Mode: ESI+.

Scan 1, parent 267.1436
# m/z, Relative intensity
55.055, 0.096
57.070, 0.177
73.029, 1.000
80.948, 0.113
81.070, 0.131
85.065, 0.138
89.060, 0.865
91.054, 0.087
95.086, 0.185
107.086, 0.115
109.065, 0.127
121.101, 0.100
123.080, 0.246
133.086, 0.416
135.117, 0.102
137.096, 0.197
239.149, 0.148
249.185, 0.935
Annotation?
Ion formula probably C11H23O7+. Observed at 4.0 min.
Possible structures for C11H22O7 [M+H]+ (probability): O=C(O)CCOCCOCCOCCOCCO (in silico), p=0.11 | not listed, p=0.89
Fragment ions: 55.055: C4H7+ | 57.070: C4H9+ | 73.029: C3H5O2+ | 81.070: C6H9+ | 85.065: C5H9O+ | 89.060: C4H9O2+ | 91.054: C7H7+ | 95.086: C7H11+ | 107.086: C8H11+ | 109.065: C7H9O+ | 121.101: C9H13+ | 123.080: C8H11O+ | 133.086: C6H13O3+ | 135.117: C10H15+ | 137.096: C9H13O+ | 239.149: C10H23O6+ (CO lost)

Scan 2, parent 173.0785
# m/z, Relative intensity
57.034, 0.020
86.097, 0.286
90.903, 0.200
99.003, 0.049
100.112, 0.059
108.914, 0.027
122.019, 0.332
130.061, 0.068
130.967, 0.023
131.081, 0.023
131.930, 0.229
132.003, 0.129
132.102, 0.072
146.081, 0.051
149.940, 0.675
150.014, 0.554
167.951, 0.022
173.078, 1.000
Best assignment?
Formula: undetermined. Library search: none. Observed at 4.0 min.

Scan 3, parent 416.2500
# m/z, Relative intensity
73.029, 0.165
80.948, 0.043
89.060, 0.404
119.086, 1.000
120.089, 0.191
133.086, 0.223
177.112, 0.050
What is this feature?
C17H38NO10+; most likely C17H34O10 as [M+NH4]+. No structure assigned. Observed at 4.0 min.
Possible structures for C17H34O10 [M+NH4]+ (probability): O=COCCOCCOCCOCCOCCOCCOCCOCCO (in silico), p=0.22 | not listed, p=0.78
Fragment ions: 73.029: C3H5O2+ | 89.060: C4H9O2+ | 119.086: C9H11+ | 133.086: C6H13O3+ | 177.112: C8H17O4+

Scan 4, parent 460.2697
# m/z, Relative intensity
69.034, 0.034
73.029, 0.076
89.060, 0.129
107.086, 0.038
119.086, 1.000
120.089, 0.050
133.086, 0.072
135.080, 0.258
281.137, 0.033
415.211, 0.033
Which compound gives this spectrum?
C26H38NO6+; most likely C26H34O6 as [M+NH4]+. No structure assigned. A better scan would help confirm this. Observed at 4.0 min.
Fragment ions: 73.029: C3H5O2+ | 119.086: C9H11+ | 135.080: C9H11O+

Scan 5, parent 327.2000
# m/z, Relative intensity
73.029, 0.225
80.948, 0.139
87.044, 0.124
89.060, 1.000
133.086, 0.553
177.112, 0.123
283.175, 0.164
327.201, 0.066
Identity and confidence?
Likely heptaethylene glycol, OCCOCCOCCOCCOCCOCCOCCO (C14H30O8, [M+H]+). Class: Organooxygen compounds. Observed at 4.0 min.
Possible structures for C14H30O8 [M+H]+ (probability): heptaethylene glycol, OCCOCCOCCOCCOCCOCCOCCO, p=0.73 | not listed, p=0.27
Fragment ions: 73.029: C3H5O2+ | 87.044: C4H7O2+ | 89.060: C4H9O2+ | 133.086: C6H13O3+ | 177.112: C8H17O4+ | 283.175: C12H27O7+ (C2H4O lost) | 327.201: C14H31O8+ (precursor)

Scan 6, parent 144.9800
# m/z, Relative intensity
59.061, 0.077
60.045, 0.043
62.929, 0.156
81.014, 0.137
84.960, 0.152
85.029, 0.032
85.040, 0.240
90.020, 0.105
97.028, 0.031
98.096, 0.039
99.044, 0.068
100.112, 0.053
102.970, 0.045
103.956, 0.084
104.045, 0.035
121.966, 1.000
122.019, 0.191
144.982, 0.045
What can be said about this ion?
Mass differences fit C2H4O2 to 84.960. Formula: undetermined. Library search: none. Observed at 4.0 min.

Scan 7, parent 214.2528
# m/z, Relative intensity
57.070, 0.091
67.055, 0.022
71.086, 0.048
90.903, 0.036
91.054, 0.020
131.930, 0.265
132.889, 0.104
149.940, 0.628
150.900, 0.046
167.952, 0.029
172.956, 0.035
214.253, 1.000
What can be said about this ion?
Ion formula probably C14H32N+. Observed at 4.0 min.

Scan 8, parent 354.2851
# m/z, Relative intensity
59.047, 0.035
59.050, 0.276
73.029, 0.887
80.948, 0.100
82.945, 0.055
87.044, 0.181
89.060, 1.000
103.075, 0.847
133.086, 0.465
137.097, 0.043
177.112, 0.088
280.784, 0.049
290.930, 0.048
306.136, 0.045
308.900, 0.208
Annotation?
C17H40NO6+; most likely C17H36O6 as [M+NH4]+. No structure assigned. Class: Organooxygen compounds. A better scan would help confirm this. Observed at 4.0 min.
Possible structures for C17H36O6 [M+NH4]+ (probability): CCCCOCCOCCOCOCCOCCOCCCC, p=0.38 | not listed, p=0.62
Fragment ions: 59.050: C3H7O+ | 73.029: C3H5O2+ | 87.044: C4H7O2+ | 89.060: C4H9O2+ | 103.075: C5H11O2+ | 133.086: C6H13O3+ | 137.097: C9H13O+ | 177.112: C8H17O4+

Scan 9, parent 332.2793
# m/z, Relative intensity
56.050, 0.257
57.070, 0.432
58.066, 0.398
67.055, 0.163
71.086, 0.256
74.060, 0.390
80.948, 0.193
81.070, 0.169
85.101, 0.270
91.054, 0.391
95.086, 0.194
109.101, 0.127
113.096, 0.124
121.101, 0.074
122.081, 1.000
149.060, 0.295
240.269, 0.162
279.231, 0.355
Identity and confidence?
Ion formula probably C18H38NO4+. Observed at 4.1 min.
Fragment ions: 57.070: C4H9+ | 67.055: C5H7+ | 71.086: C5H11+ | 81.070: C6H9+ | 85.101: C6H13+ | 91.054: C7H7+ | 95.086: C7H11+ | 109.101: C8H13+ | 113.096: C7H13O+ | 121.101: C9H13+ | 240.269: C16H34N+ (C2H4O4 lost) | 279.231: C18H31O2+ (2 H2O + NH3 lost)

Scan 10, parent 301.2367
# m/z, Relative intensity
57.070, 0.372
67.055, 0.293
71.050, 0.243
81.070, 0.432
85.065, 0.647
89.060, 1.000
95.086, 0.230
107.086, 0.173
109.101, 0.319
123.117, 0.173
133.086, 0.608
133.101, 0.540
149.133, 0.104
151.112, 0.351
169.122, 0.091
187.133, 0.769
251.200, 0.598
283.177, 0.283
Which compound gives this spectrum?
Ion formula probably C17H33O4+. Observed at 4.1 min.
Fragment ions: 57.070: C4H9+ | 67.055: C5H7+ | 71.050: C4H7O+ | 81.070: C6H9+ | 85.065: C5H9O+ | 95.086: C7H11+ | 107.086: C8H11+ | 109.101: C8H13+ | 123.117: C9H15+ | 133.101: C10H13+ | 149.133: C11H17+ | 151.112: C10H15O+ | 169.122: C10H17O2+ | 187.133: C10H19O3+ | 251.200: C16H27O2+ (CH6O2 lost)

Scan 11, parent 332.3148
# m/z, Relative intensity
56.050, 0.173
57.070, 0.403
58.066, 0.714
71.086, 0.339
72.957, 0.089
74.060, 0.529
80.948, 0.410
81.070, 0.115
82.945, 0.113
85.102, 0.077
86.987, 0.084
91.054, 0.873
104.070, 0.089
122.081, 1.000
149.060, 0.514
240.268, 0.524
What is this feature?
Ion formula C19H42NO3+; adduct and structure open. Class: Organonitrogen compounds. A better scan would help confirm this. Observed at 4.1 min.
Fragment ions: 56.050: C3H6N+ | 57.070: C4H9+ | 58.066: C3H8N+ | 71.086: C5H11+ | 74.060: C3H8NO+ | 81.070: C6H9+ | 85.102: C6H13+ | 91.054: C7H7+ | 104.070: C4H10NO2+ | 122.081: C4H12NO3+ | 240.268: C16H34N+ (C3H8O3 lost)

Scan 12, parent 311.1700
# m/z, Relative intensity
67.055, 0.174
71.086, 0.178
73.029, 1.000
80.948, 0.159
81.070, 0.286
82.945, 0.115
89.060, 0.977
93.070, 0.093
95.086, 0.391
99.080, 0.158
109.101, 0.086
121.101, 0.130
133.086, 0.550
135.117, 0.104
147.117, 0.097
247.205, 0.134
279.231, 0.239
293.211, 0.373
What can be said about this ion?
C13H27O8+; most likely C13H26O8 as [M+H]+. No structure assigned. Observed at 4.1 min.
Possible structures for C13H26O8 [M+H]+ (probability): O=COCCOCCOCCOCCOCCOCCO, p=0.48 | O=C(O)CCOCCOCCOCCOCCOCCO, p=0.04 | not listed, p=0.48
Fragment ions: 67.055: C5H7+ | 71.086: C5H11+ | 73.029: C3H5O2+ | 81.070: C6H9+ | 89.060: C4H9O2+ | 93.070: C7H9+ | 95.086: C7H11+ | 99.080: C6H11O+ | 109.101: C8H13+ | 121.101: C9H13+ | 133.086: C6H13O3+ | 135.117: C10H15+ | 147.117: C11H15+

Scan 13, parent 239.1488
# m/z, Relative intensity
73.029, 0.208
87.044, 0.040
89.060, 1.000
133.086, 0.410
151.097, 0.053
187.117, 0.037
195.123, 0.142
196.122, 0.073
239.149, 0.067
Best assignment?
Likely pentaethylene glycol, OCCOCCOCCOCCOCCO (C10H22O6, [M+H]+). Class: Organooxygen compounds. Observed at 4.1 min.
Possible structures for C10H22O6 [M+H]+ (probability): pentaethylene glycol, OCCOCCOCCOCCOCCO, p=0.87 | not listed, p=0.13
Fragment ions: 73.029: C3H5O2+ | 87.044: C4H7O2+ | 89.060: C4H9O2+ | 133.086: C6H13O3+ | 151.097: C6H15O4+ (C4H8O2 lost) | 195.123: C8H19O5+ (C2H4O lost) | 239.149: C10H23O6+ (precursor)

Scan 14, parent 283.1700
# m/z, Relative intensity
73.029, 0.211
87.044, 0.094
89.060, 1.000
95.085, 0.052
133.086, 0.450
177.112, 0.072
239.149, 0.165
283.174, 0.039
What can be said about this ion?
Fragments with one fitting formula: 95.085 C7H11+, 89.060 C4H9O2+, 87.044 C4H7O2+, 73.029 C3H5O2+. Formula: undetermined. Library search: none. Observed at 4.1 min.

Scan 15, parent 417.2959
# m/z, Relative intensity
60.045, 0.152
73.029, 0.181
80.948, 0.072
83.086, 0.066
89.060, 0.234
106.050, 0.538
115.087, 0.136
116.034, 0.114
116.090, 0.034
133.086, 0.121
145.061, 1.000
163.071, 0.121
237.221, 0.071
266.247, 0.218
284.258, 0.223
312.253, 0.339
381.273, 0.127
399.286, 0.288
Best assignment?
C21H41N2O6+; most likely C21H40N2O6 as [M+H]+. No structure assigned. Class: Carboxylic acids and derivatives. A better scan would help confirm this. Observed at 4.1 min.
Possible structures for C21H40N2O6 [M+H]+ (probability): CCCCCCCCCCCCCC(O)CC(=O)NCC(=O)NC(CO)C(=O)O (in silico), p=0.12 | CC(C)CCCCCCCCCCC(O)CC(=O)NCC(=O)NC(CO)C(=O)O (in silico), p=0.05 | not listed, p=0.83
Fragment ions: 60.045: C2H6NO+ | 73.029: C3H5O2+ | 83.086: C6H11+ | 106.050: C3H8NO3+ | 115.087: C5H11N2O+ | 116.034: C4H6NO3+ | 145.061: C5H9N2O3+ | 163.071: C5H11N2O4+ | 237.221: C16H29O+ | 266.247: C17H32NO+ | 284.258: C17H34NO2+ | 312.253: C18H34NO3+ | 381.273: C21H37N2O4+ (2 H2O lost) | 399.286: C21H39N2O5+ (H2O lost)

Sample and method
Source given for the study: environmental samples
Mass spectrometer: Q Exactive
Preparation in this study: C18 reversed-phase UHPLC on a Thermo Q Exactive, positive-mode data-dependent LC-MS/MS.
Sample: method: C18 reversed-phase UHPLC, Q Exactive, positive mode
Project: EMP 500 Metabolomics
